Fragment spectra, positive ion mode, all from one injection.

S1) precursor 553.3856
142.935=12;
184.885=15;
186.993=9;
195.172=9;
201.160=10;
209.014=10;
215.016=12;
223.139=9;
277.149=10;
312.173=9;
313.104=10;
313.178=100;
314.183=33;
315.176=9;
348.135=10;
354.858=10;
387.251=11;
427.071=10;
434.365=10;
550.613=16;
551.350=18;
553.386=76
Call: Tentatively vitamin e succinate, Cc1c(C)c2c(c(C)c1OC(=O)CCC(=O)O)CCC(C)(CCCC(C)CCCC(C)CCCC(C)C)O2 or a related isomer (C33H54O5, [M+Na]+). Likely class: Prenol lipids. Estimated probability 0.56. Observed at 13.3 min.
Candidates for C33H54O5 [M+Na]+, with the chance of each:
  0.56 vitamin e succinate, Cc1c(C)c2c(c(C)c1OC(=O)CCC(=O)O)CCC(C)(CCCC(C)CCCC(C)CCCC(C)C)O2
  0.44 not listed

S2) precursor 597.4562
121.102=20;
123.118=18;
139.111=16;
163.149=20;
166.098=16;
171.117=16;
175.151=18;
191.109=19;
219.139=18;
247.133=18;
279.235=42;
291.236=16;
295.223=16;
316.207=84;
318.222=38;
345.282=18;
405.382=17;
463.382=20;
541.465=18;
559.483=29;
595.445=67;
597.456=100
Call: By mass alone: 171.117 C13H15+, 163.149 C12H19+. Formula: undetermined. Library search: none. Observed at 11.8 min.

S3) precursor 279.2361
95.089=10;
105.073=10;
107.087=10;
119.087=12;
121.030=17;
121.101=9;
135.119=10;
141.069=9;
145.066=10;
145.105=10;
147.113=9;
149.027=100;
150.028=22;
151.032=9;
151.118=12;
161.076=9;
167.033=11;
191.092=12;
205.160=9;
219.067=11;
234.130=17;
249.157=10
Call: Formula: undetermined. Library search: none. Observed at 12.5 min.

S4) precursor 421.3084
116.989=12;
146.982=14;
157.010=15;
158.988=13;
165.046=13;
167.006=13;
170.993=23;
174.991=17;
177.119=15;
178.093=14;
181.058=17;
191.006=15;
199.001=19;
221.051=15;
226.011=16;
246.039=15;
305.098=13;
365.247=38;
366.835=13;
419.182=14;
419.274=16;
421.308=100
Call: Losses from the precursor: C4H8 to 365.247. Best ion formula, uncertain: C29H41O2+. This spectrum alone may not be enough to confirm it. Some main peaks are unassigned, so the spectrum may be mixed. Observed at 13.2 min.

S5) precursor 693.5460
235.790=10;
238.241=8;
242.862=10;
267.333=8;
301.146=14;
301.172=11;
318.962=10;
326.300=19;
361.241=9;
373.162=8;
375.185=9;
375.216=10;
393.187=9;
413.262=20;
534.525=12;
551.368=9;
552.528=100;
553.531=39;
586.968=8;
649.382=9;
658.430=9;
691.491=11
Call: Losses from the precursor: C2H8NO4P to 552.528. Formula: undetermined. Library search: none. Observed at 12.3 min.

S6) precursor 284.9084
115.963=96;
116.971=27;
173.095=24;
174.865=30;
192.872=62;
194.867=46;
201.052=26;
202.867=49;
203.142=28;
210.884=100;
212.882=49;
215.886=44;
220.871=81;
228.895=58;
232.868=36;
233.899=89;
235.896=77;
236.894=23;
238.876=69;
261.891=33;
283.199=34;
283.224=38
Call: Reads as inorganic or metal-containing ion. A better scan would help confirm this. Estimated probability 0.72. Observed at 13.4 min.

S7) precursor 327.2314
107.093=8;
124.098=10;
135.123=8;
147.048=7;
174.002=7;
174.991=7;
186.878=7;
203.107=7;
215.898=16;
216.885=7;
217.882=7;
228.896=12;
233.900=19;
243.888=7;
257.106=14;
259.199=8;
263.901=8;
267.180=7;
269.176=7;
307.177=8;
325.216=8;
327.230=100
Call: Best ion formula, uncertain: C22H31O2+. Observed at 12.4 min.

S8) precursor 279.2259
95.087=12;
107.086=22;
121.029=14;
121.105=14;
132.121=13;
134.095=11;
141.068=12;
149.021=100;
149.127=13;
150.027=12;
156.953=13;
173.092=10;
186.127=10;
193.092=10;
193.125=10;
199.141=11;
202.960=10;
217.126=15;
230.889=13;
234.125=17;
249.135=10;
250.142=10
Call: By mass alone: 149.127 C6H17N2O2+. Formula: undetermined. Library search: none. Observed at 11.8 min.

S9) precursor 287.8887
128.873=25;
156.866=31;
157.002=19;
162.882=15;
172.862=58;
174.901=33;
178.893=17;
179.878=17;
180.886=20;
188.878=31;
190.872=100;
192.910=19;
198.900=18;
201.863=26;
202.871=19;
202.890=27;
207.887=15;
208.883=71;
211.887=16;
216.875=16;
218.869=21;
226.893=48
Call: Peaks explained: 202.890 CH2Cl2KO5+, 172.862 Cl2KO2S+. Best ion formula, uncertain: C4H5Cl2KNO5S+. Observed at 16.7 min.

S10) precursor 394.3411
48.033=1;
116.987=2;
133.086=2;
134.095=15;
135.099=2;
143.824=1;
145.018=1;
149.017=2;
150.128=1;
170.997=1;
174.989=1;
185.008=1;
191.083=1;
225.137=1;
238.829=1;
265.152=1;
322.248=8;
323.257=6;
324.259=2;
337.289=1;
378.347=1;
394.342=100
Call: By mass alone: 150.128 C10H16N+, 133.086 C6H13O3+. Ranked ion formulas (unconfirmed): C23H44N3O2+, score 0.12. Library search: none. Observed at 13.0 min.

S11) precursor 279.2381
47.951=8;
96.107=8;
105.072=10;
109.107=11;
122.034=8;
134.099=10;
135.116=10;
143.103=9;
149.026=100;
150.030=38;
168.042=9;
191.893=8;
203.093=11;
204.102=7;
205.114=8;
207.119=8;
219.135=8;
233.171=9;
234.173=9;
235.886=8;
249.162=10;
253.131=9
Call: Formula: undetermined. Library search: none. Observed at 11.8 min.

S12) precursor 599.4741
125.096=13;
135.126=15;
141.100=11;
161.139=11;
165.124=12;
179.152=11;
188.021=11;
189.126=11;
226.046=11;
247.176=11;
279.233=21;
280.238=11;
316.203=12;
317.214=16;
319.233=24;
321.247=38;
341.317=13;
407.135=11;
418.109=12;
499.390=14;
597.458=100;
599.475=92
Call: By mass alone: 161.139 C6H17N4O+. Formula: undetermined. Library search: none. Observed at 12.5 min.

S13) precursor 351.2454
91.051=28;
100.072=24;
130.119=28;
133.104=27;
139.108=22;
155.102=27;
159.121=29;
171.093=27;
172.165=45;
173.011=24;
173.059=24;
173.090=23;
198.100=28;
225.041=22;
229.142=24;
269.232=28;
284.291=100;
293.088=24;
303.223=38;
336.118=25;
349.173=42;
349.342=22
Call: Formula: undetermined. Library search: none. Observed at 12.7 min.

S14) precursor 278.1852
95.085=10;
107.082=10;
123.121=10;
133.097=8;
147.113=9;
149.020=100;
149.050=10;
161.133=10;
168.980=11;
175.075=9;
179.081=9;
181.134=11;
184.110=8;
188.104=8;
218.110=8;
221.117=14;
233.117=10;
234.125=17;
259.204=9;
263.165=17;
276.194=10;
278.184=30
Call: Ranked ion formulas (unconfirmed): C15H24N3O2+, score 0.65. If right, neutral C15H23N3O2, [M+H]+. Assuming C15H24N3O2+: fragments: 181.134 C10H17N2O+, 161.133 C12H17+, 95.085 C7H11+. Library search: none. Observed at 12.6 min.

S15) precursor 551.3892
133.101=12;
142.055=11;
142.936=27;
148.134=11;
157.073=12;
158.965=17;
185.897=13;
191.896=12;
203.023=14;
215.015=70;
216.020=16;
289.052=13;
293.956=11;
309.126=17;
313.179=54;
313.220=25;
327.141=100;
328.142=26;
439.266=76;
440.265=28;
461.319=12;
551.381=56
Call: By mass alone: 148.134 C7H18NO2+, 133.101 C10H13+. Formula: undetermined. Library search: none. Observed at 13.3 min.

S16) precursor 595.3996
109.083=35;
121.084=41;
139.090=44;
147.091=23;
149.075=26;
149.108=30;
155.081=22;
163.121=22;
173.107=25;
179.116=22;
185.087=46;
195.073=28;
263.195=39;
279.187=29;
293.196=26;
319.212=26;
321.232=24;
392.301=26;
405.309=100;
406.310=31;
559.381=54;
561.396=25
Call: By mass alone: 147.091 C9H11N2+. Formula: undetermined. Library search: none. Observed at 12.3 min.

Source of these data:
Source: Homo sapiens
Instrument: maXis
Preparation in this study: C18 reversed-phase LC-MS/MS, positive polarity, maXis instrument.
Sample metadata: method: C18 LC-MS/MS, positive mode, maXis; clinical group: inflammatory bowel disease; material: stool
Project: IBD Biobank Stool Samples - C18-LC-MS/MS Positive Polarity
